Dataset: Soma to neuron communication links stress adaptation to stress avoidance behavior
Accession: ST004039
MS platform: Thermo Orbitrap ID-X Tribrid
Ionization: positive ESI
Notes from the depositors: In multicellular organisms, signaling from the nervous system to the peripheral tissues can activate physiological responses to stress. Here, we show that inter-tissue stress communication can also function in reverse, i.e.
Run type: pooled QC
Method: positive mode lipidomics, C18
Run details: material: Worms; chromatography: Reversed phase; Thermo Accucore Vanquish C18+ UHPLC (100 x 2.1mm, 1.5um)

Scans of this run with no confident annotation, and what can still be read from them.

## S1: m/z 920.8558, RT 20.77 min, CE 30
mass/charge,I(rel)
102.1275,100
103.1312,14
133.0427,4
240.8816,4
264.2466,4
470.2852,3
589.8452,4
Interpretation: Best ion formula, uncertain: C58H112NO6+. What was isolated is the M+2 isotope of that ion.

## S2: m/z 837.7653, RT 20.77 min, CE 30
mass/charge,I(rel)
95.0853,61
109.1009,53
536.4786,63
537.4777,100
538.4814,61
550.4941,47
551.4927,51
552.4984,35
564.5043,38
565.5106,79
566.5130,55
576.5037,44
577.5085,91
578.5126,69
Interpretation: The ion is C51H101N2O6+. This ion alone may not settle the call.

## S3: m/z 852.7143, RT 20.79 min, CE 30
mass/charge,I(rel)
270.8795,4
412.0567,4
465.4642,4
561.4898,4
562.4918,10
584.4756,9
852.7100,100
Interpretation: Best ion formula, uncertain: C53H96NaO6+. The spectrum may be mixed.

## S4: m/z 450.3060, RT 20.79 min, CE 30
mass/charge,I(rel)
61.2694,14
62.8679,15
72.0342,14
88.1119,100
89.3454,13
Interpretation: Best ion formula, uncertain: C22H44NO8+. This ion alone may not settle the call.

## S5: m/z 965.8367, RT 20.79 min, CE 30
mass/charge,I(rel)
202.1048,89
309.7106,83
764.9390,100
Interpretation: Best ion formula, uncertain: C62H110NO6+. What was isolated is the M+1 isotope of that ion.

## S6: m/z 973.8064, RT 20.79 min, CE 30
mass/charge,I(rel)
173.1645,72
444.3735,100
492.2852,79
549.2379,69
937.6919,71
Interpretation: Best ion formula, uncertain: C63H106NO6+. What was isolated is the M+1 isotope of that ion.

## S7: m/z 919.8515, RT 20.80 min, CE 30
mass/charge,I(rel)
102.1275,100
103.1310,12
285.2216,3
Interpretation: The ion is C58H112NO6+. What was isolated is the M+1 isotope of that ion.

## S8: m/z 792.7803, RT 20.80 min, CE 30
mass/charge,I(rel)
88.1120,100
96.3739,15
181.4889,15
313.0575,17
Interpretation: Best ion formula, uncertain: C51H102NO4+. This scan alone may not settle the call.
